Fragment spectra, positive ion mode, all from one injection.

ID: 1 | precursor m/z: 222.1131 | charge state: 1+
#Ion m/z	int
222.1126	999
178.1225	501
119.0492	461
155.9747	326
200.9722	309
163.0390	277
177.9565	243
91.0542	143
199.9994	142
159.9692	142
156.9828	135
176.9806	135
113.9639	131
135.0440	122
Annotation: Ion formula C12H16NO3+; adduct and structure open. Retention time: 1.1 min.

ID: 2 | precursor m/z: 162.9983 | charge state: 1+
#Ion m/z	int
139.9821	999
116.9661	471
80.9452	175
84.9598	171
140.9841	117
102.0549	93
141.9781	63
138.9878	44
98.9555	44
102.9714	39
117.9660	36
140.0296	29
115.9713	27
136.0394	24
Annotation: Likely inorganic or metal-containing ion. Estimated probability 0.80. Retention time: 1.0 min.

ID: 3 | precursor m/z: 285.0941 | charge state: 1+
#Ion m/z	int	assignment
285.0941	999	C11H18NaO7+ (precursor)
185.0422	577	C6H10NaO5+
219.0212	179
199.0366	175
201.0071	158
123.0417	155	C5H8NaO2+
263.0111	83
84.9605	50
245.0009	34
119.0354	28
280.9428	27
261.0575	26
278.1124	24
Annotation: C11H18NaO7+; most likely C11H18O7 as [M+Na]+. No structure assigned. This scan alone may not settle the call. Estimated probability 0.81. Retention time: 1.1 min.

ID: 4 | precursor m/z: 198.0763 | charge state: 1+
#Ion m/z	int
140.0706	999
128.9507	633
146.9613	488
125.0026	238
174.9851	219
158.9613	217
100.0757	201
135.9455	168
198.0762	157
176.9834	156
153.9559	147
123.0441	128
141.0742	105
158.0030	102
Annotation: Best ion formula, uncertain: C9H12NO4+. This scan alone may not settle the call. Some main peaks are unassigned, so the spectrum may be mixed. Retention time: 1.1 min.

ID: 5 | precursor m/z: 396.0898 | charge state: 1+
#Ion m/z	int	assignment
396.0902	999	C15H19NNaO10+ (precursor)
177.0546	476	C10H9O3+
234.0370	190	C9H9NNaO5+
145.0301	130
185.0419	102	C6H10NaO5+
147.1180	29
135.1179	27
161.1340	19
83.0861	17
133.1019	16
219.0204	16
140.0696	15
216.0302	14
227.7644	13
Annotation: C15H19NNaO10+; most likely C15H19NO10 as [M+Na]+. No structure assigned. Estimated probability 0.83. Retention time: 1.0 min.
Possible structures for C15H19NO10 [M+Na]+ (probability): DIMBOA + O-Hex, COc1ccc2c(c1)OC(OC1OC(CO)C(O)C(O)C1O)C(=O)N2O (28%); something else (72%)

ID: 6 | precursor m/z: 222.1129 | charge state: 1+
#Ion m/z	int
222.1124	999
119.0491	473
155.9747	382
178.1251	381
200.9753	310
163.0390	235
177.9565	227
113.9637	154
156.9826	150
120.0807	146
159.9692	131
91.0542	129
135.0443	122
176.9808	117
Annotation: Ion formula C12H16NO3+; adduct and structure open. Retention time: 1.0 min.

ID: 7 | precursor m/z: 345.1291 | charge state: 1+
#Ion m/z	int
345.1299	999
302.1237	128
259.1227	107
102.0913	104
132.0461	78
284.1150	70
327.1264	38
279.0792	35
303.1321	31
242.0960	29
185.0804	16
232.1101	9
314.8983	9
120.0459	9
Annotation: Best ion formula, uncertain: C14H21N2O8+. Another ion of the same compound would help confirm this. Retention time: 1.1 min.

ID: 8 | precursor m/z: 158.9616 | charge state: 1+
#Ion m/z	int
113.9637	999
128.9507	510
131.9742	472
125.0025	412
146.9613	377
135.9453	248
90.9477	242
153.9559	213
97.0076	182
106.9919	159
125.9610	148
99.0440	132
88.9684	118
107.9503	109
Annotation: Likely inorganic or metal-containing ion. Estimated probability 0.80. Retention time: 1.0 min.

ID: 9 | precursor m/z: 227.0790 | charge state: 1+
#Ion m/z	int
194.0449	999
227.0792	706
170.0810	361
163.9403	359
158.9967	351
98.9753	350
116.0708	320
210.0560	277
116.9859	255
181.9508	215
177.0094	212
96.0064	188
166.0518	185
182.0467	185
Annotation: Ion formula C11H12N2NaO2+; adduct and structure open. Another ion of the same compound would help confirm this. Retention time: 1.1 min.

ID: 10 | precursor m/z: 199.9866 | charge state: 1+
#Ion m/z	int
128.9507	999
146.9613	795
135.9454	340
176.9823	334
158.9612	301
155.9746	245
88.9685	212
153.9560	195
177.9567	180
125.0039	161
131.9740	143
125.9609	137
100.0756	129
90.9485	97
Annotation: Likely inorganic or metal-containing ion. Estimated probability 0.80. Retention time: 1.1 min.

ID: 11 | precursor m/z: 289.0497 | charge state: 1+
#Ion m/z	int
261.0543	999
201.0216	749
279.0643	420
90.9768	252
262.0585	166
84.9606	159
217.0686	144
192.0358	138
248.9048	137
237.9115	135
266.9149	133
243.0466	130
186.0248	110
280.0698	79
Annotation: Probably not a sample metabolite as such: iron adduct ion, FeC12H18O3Na+. This scan alone may not settle the call. Estimated probability 0.80. Retention time: 1.1 min.

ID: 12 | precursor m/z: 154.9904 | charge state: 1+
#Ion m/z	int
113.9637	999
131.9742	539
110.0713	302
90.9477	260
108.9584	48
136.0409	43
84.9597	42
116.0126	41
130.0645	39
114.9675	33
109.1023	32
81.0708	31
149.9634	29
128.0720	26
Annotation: Likely inorganic or metal-containing ion. Estimated probability 0.80. Retention time: 1.0 min.

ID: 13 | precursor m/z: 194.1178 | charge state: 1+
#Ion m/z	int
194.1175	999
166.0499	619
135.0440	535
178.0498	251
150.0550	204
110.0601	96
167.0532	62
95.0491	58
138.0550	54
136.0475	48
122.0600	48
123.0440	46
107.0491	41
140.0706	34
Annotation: C11H16NO2+; most likely C11H15NO2 as [M+H]+. No structure assigned. Retention time: 0.9 min.

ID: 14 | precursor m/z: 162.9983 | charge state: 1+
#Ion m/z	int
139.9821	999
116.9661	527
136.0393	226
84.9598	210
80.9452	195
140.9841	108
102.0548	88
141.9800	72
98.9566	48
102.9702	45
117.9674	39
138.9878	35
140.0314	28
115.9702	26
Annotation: Likely inorganic or metal-containing ion. Estimated probability 0.80. Retention time: 0.9 min.

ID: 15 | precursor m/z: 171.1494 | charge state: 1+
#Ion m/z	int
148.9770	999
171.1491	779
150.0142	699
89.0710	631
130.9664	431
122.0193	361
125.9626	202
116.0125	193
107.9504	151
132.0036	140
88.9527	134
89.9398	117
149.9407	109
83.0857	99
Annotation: Best ion formula, uncertain: C9H19N2O+. This scan alone may not settle the call. Some main peaks are unassigned, so the spectrum may be mixed. Retention time: 0.9 min.

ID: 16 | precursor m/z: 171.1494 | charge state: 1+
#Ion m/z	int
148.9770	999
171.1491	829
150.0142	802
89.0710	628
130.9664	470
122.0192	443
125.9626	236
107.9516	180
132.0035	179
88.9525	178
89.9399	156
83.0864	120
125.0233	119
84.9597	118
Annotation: Best ion formula, uncertain: C9H19N2O+. This scan alone may not settle the call. Some main peaks are unassigned, so the spectrum may be mixed. Retention time: 1.1 min.

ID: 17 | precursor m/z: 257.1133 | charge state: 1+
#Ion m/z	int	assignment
140.0682	999
123.1168	607	C9H15+
166.0501	380	C8H8NO3+ loss of C3H9NO2
89.0606	236	C4H9O2+
81.0707	168	C6H9+
84.9607	168
133.0872	93
239.1506	88
234.9599	87
138.0560	84
217.9627	66
216.9525	56
84.0815	53	C5H10N+
110.0607	50	C6H8NO+
Annotation: Best ion formula, uncertain: C11H17N2O5+. This scan alone may not settle the call. Estimated probability 0.75. Retention time: 0.9 min.

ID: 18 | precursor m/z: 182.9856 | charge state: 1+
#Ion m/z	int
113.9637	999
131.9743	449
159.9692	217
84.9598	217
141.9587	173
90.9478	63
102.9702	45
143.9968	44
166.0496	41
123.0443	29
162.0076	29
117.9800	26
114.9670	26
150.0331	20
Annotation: Likely inorganic or metal-containing ion. Estimated probability 0.80. Retention time: 1.1 min.

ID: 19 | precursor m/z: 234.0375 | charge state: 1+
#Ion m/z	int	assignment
161.0209	999	C7H6NaO3+ loss of C2H3NO2
162.0244	104
234.0371	80	C9H9NNaO5+ (precursor)
166.0499	63	C8H8NO3+ loss of CHNaO2
210.9508	34
84.9597	34
179.1066	27
Annotation: [M+Na]+ of C9H9NO5; best candidate, uncertain: DIMBOA, COc1ccc2c(c1)OC(O)C(=O)N2O. Another ion of the same compound would help confirm this. Estimated probability 0.70. Retention time: 0.9 min.

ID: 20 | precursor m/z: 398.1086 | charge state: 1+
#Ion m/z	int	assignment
177.0546	999	C10H9O3+
145.0285	321	C9H5O2+
178.0582	162
129.0565	90
111.0454	80
147.0662	47	C6H11O4+
85.1017	26
Annotation: C17H20NO10+; most likely C17H16O10 as [M+NH4]+. No structure assigned. Class: Cinnamic acids and derivatives. Estimated probability 0.87. Retention time: 1.0 min.
Possible structures for C17H16O10 [M+NH4]+ (probability): COc1cc(C=CC(=O)OC2C(O)C=C(C(=O)O)OC2C(=O)O)ccc1O (in silico) (16%); something else (84%)

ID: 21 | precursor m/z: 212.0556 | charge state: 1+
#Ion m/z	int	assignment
194.0446	999	C9H8NO4+ loss of H2O
166.0498	635	C8H8NO3+ loss of CH2O2
164.0343	187	C8H6NO3+ loss of CH4O2
179.0239	156
195.0480	136
151.0264	130	C7H5NO3+•
138.0552	103	C7H8NO2+ loss of C2H2O3
88.0765	89
167.0554	62
169.0392	38
84.9603	33
Annotation: [M+H]+ of C9H9NO5, probably DIMBOA, COc1ccc2c(c1)OC(O)C(=O)N2O. Class: Benzoxazines. Estimated probability 0.79. Retention time: 1.1 min.
Possible structures for C9H9NO5 [M+H]+ (probability): DIMBOA, COc1ccc2c(c1)OC(O)C(=O)N2O (79%); something else (21%)

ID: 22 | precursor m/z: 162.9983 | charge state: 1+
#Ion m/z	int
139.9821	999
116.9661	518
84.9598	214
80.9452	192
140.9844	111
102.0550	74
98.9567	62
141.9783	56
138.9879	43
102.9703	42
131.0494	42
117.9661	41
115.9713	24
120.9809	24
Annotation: Likely inorganic or metal-containing ion. Estimated probability 0.80. Retention time: 1.1 min.

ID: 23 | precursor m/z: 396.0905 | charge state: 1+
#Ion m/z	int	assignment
396.0901	999	C15H19NNaO10+ (precursor)
177.0546	642	C10H9O3+
145.0284	219	C9H5O2+
234.0371	175	C9H9NNaO5+
185.0419	83	C6H10NaO5+
117.0344	21
147.1179	20
235.0426	16
Annotation: C15H19NNaO10+; most likely C15H19NO10 as [M+Na]+. No structure assigned. Estimated probability 0.83. Retention time: 1.1 min.
Possible structures for C15H19NO10 [M+Na]+ (probability): DIMBOA + O-Hex, COc1ccc2c(c1)OC(OC1OC(CO)C(O)C(O)C1O)C(=O)N2O (28%); something else (72%)

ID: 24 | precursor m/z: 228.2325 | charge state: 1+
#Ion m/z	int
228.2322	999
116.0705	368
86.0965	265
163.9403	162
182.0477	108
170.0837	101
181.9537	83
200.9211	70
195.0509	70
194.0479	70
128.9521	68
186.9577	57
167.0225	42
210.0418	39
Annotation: Best ion formula, uncertain: C14H30NO+. This scan alone may not settle the call. Retention time: 1.1 min.

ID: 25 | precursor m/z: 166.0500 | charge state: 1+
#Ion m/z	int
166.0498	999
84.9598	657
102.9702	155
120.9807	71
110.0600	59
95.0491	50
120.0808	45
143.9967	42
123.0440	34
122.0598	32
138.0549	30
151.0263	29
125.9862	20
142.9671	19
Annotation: Probably not a sample metabolite as such: calcium adduct ion, CaC2H12N3O3+. Estimated probability 0.59. Retention time: 1.0 min.

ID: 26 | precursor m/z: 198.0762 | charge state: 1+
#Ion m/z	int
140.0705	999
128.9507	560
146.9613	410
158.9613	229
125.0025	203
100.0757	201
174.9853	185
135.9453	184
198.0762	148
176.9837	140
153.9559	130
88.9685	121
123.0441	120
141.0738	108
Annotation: Best ion formula, uncertain: C9H12NO4+. This scan alone may not settle the call. Some main peaks are unassigned, so the spectrum may be mixed. Retention time: 0.9 min.

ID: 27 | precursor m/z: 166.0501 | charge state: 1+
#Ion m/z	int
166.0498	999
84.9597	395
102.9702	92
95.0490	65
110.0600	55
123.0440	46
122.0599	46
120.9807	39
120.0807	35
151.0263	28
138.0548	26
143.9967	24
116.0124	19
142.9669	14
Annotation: Ion formula C8H8NO3+; adduct and structure open. May be an in-source fragment. Retention time: 0.9 min.

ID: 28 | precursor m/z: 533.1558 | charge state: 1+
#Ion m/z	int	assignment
177.0330	999
196.0427	942	C9H10NO2S+
198.0249	375	C4H8NO8+
210.0251	330	C5H8NO8+
299.0739	324	C17H15O3S+
251.0513	279	C7H11N2O8+
130.0511	249
337.0519	99
233.0608	98
170.0284	87
426.1018	83
231.0453	82	C4H11N2O9+
131.0468	77
447.3469	75
Annotation: C20H29N4O11S+; most likely C20H28N4O11S as [M+H]+. No structure assigned. Class: Carboxylic acids and derivatives. Estimated probability 0.78. Retention time: 1.0 min.

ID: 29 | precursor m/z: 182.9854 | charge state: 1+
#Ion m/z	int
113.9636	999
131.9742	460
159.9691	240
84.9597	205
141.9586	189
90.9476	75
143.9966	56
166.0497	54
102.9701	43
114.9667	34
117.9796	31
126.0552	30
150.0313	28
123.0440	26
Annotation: Likely inorganic or metal-containing ion. Estimated probability 0.80. Retention time: 1.0 min.

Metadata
Sample origin: Zea mays with Bacillus subtilis
Instrument: Q-Exactive
Preparation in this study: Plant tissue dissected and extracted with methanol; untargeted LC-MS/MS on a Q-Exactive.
Extract: methanol
Material: corn plant tissue
Treatment: Bacillus subtilis inoculation
Title: Corn-Bacillus Interaction V
Keywords: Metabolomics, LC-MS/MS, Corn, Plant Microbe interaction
